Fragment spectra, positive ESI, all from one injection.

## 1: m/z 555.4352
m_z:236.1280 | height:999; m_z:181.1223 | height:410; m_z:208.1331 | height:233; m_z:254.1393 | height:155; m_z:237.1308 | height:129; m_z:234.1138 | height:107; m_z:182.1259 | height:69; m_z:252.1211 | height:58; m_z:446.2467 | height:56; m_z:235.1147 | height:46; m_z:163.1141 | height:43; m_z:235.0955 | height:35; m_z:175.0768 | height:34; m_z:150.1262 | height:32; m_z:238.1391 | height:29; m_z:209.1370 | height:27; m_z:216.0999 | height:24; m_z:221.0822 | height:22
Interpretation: Best ion formula, uncertain: C31H59N2O6+. This ion alone may not settle the call. (p = 0.64). Eluted at 576 s.
Assigned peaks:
  181.1223 C11H17O2+
  208.1331 C12H18NO2+
  234.1138 C13H16NO3+
  236.1280 C13H18NO3+
  254.1393 C13H20NO4+

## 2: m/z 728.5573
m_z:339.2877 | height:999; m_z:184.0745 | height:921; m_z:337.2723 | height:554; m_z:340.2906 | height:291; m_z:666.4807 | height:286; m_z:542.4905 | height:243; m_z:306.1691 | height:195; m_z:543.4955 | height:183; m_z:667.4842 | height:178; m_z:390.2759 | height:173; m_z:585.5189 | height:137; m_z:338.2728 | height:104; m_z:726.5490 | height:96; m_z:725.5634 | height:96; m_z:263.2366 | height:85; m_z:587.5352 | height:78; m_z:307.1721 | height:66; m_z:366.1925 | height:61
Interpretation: Best ion formula, uncertain: C41H79NO7P+. (p = 0.80). Eluted at 576 s.
Assigned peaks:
  184.0745 C5H15NO4P+
  263.2366 C18H31O+
  306.1691 C17H24NO4+
  337.2723 C21H37O3+
  339.2877 C21H39O3+
  390.2759 C20H41NO4P+

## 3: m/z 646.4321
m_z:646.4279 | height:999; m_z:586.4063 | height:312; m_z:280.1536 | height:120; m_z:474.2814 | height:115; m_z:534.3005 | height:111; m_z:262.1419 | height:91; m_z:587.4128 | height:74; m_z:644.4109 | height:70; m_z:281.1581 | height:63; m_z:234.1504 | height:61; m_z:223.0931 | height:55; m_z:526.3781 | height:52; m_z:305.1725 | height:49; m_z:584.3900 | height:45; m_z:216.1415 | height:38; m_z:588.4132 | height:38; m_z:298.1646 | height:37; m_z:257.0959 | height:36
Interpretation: Best ion formula, uncertain: C35H61NNaO8+. (p = 0.69). Eluted at 578 s.
Assigned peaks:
  223.0931 C10H16NaO4+
  234.1504 C14H20NO2+
  262.1419 C13H21NNaO3+
  281.1581 C12H25O7+
  305.1725 C16H26NaO4+
  474.2814 C25H41NNaO6+
  526.3781 C29H52NO7+
  534.3005 C27H45NNaO8+
  584.3900 C33H55NNaO6+
  586.4063 C33H57NNaO6+
  646.4279 C35H61NNaO8+ (precursor)

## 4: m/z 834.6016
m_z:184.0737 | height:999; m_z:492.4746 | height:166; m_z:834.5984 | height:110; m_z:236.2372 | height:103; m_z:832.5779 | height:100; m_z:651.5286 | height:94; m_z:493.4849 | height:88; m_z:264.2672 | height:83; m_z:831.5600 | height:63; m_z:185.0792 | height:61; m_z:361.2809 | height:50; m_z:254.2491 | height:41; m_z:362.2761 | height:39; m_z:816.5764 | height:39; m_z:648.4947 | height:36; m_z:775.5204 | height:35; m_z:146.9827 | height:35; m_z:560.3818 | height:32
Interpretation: C48H85NO8P+; most likely C48H84NO8P as [M+H]+. No structure assigned. Likely class: Glycerophospholipids. This scan alone may not settle the call. (p = 0.87). Eluted at 579 s.
Assigned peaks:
  184.0737 C5H15NO4P+
  236.2372 C16H30N+
  254.2491 C16H32NO+
  264.2672 C18H34N+
  834.5984 C48H85NO8P+ (precursor)

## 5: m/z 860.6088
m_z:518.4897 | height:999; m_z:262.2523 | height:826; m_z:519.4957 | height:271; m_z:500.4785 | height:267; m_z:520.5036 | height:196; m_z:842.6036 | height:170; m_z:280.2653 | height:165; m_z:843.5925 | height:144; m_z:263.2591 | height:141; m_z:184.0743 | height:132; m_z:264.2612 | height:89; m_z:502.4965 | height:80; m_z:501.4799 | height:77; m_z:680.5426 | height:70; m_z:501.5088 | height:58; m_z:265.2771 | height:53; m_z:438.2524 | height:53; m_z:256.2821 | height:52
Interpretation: Composition C46H86NO13+; not identified further. Eluted at 589 s.

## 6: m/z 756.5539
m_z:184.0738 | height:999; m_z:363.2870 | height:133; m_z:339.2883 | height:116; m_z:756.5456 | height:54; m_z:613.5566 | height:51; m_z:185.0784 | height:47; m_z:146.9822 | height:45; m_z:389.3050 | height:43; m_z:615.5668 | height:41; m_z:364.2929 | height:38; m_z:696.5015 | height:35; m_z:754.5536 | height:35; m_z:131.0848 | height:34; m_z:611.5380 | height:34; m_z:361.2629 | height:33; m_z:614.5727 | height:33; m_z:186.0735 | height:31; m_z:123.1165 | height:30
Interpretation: C42H79NO8P+; most likely C42H78NO8P as [M+H]+. No structure assigned. Likely class: Glycerophospholipids. (p = 0.75). Eluted at 595 s.
Assigned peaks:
  184.0738 C5H15NO4P+
  339.2883 C21H39O3+
  389.3050 C25H41O3+
  613.5566 C41H73O3+

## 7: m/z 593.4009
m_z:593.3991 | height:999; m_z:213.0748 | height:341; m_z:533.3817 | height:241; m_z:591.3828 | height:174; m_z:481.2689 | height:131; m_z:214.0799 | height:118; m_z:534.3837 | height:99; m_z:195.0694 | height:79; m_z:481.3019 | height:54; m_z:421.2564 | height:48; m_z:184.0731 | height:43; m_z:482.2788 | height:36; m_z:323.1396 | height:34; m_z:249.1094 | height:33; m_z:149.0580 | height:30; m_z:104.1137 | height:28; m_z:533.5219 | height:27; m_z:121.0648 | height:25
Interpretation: Best ion formula, uncertain: C32H58NaO8+. This scan alone may not settle the call. Eluted at 607 s.

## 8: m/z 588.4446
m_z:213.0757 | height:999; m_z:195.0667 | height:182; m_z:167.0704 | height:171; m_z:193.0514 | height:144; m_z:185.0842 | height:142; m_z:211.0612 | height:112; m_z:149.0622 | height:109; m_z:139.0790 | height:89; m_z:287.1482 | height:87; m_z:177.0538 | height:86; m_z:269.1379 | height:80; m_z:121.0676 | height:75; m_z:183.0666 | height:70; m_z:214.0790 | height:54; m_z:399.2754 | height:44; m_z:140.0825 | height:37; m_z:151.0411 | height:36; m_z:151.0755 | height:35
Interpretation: C32H62NO8+; most likely C32H58O8 as [M+NH4]+. No structure assigned. Likely class: Carboxylic acids and derivatives. (p = 0.85). Eluted at 608 s.
Structure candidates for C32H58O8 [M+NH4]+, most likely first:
  27% tris(2-ethylhexyl) 2-acetyloxypropane-1,2,3-tricarboxylate, CCCCC(CC)COC(=O)CC(CC(=O)OCC(CC)CCCC)(OC(C)=O)C(=O)OCC(CC)CCCC
  73% other
Assigned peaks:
  167.0704 C9H11O3+
  177.0538 C10H9O3+
  183.0666 C9H11O4+
  193.0514 C10H9O4+
  195.0667 C10H11O4+
  211.0612 C10H11O5+
  213.0757 C10H13O5+
  269.1379 C14H21O5+
  287.1482 C14H23O6+
  399.2754 C22H39O6+

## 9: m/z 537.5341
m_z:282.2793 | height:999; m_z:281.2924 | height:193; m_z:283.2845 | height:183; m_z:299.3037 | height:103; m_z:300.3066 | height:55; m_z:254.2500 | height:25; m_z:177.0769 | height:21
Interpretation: [M+H]+ of C34H68N2O2; a weak lead is N-[2-(hexadecanoylamino)ethyl]hexadecanamide, CCCCCCCCCCCCCCCC(=O)NCCNC(=O)CCCCCCCCCCCCCCC or something close to it. Likely class: Fatty Acyls. This scan alone may not settle the call. (p = 0.59). Eluted at 608 s.
Structure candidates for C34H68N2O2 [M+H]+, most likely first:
  59% N-[2-(hexadecanoylamino)ethyl]hexadecanamide, CCCCCCCCCCCCCCCC(=O)NCCNC(=O)CCCCCCCCCCCCCCC
  41% other
Assigned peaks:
  282.2793 C18H36NO+

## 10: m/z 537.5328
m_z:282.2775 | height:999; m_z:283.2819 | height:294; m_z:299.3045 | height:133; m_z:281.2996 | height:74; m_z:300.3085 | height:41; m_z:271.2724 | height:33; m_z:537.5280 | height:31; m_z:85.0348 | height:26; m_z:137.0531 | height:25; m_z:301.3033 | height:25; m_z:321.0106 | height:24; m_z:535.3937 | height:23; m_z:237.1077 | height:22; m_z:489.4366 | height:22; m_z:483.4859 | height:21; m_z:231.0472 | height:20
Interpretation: [M+H]+ of C34H68N2O2; a weak lead is N-[2-(hexadecanoylamino)ethyl]hexadecanamide, CCCCCCCCCCCCCCCC(=O)NCCNC(=O)CCCCCCCCCCCCCCC or something close to it. Likely class: Fatty Acyls. This scan alone may not settle the call. (p = 0.58). Eluted at 609 s.
Structure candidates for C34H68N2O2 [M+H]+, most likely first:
  58% N-[2-(hexadecanoylamino)ethyl]hexadecanamide, CCCCCCCCCCCCCCCC(=O)NCCNC(=O)CCCCCCCCCCCCCCC
  42% other
Assigned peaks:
  282.2775 C18H36NO+
  299.3045 C18H39N2O+

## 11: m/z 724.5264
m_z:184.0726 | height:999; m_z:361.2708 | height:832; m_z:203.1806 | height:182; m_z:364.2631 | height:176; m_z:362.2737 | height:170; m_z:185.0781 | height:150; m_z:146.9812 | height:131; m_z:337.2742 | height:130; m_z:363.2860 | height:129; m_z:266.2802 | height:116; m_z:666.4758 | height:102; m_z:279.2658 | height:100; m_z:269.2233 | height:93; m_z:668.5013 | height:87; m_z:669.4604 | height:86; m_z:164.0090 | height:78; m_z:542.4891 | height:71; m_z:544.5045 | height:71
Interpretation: Composition C41H75NO7P+; not identified further. This scan alone may not settle the call. Eluted at 610 s.

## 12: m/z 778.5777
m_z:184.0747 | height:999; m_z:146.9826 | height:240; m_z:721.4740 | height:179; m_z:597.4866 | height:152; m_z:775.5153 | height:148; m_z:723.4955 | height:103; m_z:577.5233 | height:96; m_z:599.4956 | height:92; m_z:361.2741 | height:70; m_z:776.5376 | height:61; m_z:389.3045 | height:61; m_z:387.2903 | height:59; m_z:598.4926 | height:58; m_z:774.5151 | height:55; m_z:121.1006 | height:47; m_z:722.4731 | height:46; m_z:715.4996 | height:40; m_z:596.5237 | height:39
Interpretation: C45H81NO7P+; most likely C45H80NO7P as [M+H]+. No structure assigned. Likely class: Glycerophospholipids. This scan alone may not settle the call. (p = 0.73). Eluted at 612 s.
Assigned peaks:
  121.1006 C9H13+
  361.2741 C23H37O3+
  387.2903 C25H39O3+
  389.3045 C25H41O3+

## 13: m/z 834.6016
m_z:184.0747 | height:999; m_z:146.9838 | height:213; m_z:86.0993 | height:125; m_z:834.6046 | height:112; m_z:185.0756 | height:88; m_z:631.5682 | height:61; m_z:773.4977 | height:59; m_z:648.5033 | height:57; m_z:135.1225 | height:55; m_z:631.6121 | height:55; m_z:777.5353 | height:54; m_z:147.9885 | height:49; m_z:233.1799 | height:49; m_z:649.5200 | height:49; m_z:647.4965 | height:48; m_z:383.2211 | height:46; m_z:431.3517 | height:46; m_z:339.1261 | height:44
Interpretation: Likely the lipid PC 40:6 (C48H84NO8P, [M+H]+). (p = 0.87). Eluted at 612 s.
Assigned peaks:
  146.9838 C4H4O4P+
  431.3517 C28H47O3+
  631.5682 C41H75O4+
  648.5033 C35H71NO7P+
  834.6046 C48H85NO8P+ (precursor)

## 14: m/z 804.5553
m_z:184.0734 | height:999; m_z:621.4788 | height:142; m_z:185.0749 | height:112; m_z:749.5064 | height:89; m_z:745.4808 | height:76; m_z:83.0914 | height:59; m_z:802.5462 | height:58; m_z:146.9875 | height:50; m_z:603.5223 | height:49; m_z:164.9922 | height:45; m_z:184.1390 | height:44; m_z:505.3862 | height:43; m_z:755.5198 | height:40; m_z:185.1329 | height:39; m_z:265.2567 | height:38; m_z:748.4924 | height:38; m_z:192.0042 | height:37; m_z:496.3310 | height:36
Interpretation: C46H79NO8P+; most likely C46H78NO8P as [M+H]+. No structure assigned. Likely class: Glycerophospholipids. (p = 0.75). Eluted at 613 s.
Assigned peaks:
  184.0734 C5H15NO4P+
  505.3862 C31H53O5+
  745.4808 C43H70O8P+

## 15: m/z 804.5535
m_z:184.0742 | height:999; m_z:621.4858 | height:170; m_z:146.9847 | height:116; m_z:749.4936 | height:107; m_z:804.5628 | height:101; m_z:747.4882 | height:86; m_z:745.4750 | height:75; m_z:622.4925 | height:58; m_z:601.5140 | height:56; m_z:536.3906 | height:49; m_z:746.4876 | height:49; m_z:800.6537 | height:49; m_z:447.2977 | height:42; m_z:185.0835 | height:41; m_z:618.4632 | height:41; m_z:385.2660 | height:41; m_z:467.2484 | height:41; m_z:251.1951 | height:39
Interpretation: C46H79NO8P+; most likely C46H78NO8P as [M+H]+. No structure assigned. Likely class: Glycerophospholipids. (p = 0.83). Eluted at 617 s.
Assigned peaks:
  146.9847 C4H4O4P+
  184.0742 C5H15NO4P+
  536.3906 C31H55NO4P+
  622.4925 C37H69NO4P+
  804.5628 C46H79NO8P+ (precursor)

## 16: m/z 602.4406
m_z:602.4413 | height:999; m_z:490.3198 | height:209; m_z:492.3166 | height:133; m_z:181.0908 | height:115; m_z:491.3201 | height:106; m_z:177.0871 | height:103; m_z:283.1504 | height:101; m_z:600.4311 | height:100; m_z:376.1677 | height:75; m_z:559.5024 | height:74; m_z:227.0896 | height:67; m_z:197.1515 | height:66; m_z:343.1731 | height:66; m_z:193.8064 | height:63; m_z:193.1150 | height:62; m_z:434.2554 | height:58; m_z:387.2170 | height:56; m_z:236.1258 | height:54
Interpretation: Best ion formula, uncertain: C34H61NNaO6+. This scan alone may not settle the call. Eluted at 623 s.

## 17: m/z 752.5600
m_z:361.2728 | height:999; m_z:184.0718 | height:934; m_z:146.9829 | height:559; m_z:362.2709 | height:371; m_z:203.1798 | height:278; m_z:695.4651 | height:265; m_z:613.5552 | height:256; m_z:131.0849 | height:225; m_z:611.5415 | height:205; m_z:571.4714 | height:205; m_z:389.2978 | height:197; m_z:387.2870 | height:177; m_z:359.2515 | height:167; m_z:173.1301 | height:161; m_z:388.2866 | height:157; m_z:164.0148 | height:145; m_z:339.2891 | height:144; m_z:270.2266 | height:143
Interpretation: Best ion formula, uncertain: C43H79NO7P+. Likely class: Glycerophospholipids. (p = 0.65). Eluted at 623 s.
Assigned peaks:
  131.0849 C10H11+
  203.1798 C15H23+
  339.2891 C21H39O3+
  361.2728 C23H37O3+
  362.2709 C22H36NO3+
  388.2866 C24H38NO3+
  571.4714 C37H63O4+
  611.5415 C41H71O3+
  613.5552 C41H73O3+

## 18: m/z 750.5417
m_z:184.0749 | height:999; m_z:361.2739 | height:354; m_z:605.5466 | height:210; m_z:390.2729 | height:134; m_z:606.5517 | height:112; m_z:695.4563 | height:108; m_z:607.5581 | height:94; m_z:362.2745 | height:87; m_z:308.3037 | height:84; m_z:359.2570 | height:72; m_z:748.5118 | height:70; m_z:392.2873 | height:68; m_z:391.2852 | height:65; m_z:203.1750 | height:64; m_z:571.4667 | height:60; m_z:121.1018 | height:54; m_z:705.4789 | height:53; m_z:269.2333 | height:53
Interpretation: Best ion formula, uncertain: C43H77NO7P+. (p = 0.75). Eluted at 624 s.
Assigned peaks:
  121.1018 C9H13+
  359.2570 C23H35O3+
  361.2739 C23H37O3+
  391.2852 C24H39O4+

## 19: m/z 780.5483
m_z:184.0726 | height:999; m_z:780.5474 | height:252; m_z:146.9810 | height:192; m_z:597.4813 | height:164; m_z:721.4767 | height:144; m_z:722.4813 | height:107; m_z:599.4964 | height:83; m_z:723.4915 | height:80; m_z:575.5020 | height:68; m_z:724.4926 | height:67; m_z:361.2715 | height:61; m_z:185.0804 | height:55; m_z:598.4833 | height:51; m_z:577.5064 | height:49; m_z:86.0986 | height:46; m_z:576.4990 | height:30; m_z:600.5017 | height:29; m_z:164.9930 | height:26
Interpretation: Best ion formula, uncertain: C42H80NNaO8P+. Likely class: Glycerophospholipids. (p = 0.62). Eluted at 627 s.
Assigned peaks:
  146.9810 C2H5NaO4P+
  361.2715 C21H38NaO3+
  721.4767 C39H71NaO8P+
  723.4915 C39H73NaO8P+
  724.4926 C38H72NNaO8P+
  780.5474 C42H80NNaO8P+ (precursor)

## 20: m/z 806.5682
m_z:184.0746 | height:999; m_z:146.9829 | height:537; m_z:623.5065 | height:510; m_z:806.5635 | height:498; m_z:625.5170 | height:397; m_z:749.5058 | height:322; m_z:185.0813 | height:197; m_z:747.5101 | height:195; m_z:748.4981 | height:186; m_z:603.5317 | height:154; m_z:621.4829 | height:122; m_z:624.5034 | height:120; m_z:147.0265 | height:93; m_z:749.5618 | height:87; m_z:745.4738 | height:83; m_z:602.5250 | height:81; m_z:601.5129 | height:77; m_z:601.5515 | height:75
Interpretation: C46H81NO8P+; most likely C46H80NO8P as [M+H]+. No structure assigned. Likely class: Glycerophospholipids. (p = 0.76). Eluted at 631 s.
Assigned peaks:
  184.0746 C5H15NO4P+
  185.0813 C9H13O4+
  602.5250 C35H73NO4P+
  621.4829 C34H70O7P+
  624.5034 C40H66NO4+
  748.4981 C42H71NO8P+
  806.5635 C46H81NO8P+ (precursor)

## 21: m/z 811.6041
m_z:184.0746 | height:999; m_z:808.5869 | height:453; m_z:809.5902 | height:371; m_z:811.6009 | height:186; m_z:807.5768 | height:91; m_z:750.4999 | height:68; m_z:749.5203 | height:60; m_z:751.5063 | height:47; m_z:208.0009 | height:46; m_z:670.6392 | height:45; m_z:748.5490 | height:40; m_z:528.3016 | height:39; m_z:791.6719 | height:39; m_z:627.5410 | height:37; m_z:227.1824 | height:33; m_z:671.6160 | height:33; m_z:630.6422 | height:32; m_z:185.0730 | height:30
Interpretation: Tentatively the lipid PC 38:4 (C46H84NO8P, [M+H]+). What was isolated is the M+1 isotope of that ion. (p = 0.61). Eluted at 631 s.

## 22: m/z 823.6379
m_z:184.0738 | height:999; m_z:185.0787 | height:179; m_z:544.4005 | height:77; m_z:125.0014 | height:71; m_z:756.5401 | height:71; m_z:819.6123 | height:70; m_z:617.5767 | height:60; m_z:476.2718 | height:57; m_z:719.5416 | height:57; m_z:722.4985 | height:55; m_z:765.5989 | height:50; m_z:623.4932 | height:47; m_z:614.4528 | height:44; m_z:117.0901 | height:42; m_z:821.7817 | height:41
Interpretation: Likely the lipid PC O-40:5 (C48H88NO7P, [M+H]+). What was isolated is the M+1 isotope of that ion. (p = 0.74). Eluted at 636 s.

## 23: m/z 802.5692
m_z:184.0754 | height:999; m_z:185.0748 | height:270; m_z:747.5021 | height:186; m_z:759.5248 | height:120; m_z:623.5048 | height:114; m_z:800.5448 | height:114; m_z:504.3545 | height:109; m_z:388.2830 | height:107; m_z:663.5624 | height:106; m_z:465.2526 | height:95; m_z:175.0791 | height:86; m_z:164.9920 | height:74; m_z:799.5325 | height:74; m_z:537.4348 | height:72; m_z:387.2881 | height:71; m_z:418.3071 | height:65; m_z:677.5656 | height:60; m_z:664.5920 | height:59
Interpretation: Best ion formula, uncertain: C45H82NNaO7P+. This ion alone may not settle the call. (p = 0.80). Eluted at 640 s.
Assigned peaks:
  164.9920 C2H7NaO5P+
  537.4348 C36H57O3+

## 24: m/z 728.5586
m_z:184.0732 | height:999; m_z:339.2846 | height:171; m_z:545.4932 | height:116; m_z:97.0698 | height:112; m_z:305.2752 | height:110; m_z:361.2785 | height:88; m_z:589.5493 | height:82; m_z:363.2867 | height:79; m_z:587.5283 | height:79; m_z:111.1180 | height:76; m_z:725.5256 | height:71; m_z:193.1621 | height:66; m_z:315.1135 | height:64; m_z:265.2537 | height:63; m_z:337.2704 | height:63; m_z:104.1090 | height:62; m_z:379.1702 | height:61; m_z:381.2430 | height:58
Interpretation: Best ion formula, uncertain: C41H79NO7P+. (p = 0.71). Eluted at 648 s.
Assigned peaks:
  111.1180 C8H15+
  184.0732 C5H15NO4P+
  265.2537 C18H33O+
  315.1135 C18H20O3P+
  545.4932 C36H65O3+

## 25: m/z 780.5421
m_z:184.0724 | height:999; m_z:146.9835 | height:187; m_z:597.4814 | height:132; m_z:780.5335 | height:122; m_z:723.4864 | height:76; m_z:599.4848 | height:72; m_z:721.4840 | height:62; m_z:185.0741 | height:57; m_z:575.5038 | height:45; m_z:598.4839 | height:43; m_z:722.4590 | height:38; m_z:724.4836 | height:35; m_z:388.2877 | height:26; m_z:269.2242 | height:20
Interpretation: Best ion formula, uncertain: C42H80NNaO8P+. Likely class: Glycerophospholipids. (p = 0.62). Eluted at 660 s.
Assigned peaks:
  146.9835 C4H4O4P+
  721.4840 C39H71NaO8P+

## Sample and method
Species: Homo sapiens
MS platform: maXis
Preparation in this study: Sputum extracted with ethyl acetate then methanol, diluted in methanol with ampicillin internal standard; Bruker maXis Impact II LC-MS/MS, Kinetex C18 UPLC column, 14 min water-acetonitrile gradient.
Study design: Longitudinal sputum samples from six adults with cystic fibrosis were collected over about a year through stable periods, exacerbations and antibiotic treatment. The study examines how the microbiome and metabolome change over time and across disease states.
Material: sputum
Extract: ethyl acetate and methanol
Clinical group: cystic fibrosis
Method: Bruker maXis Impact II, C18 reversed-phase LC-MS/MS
Study: Longitudinal CF Sputum Samples
Repository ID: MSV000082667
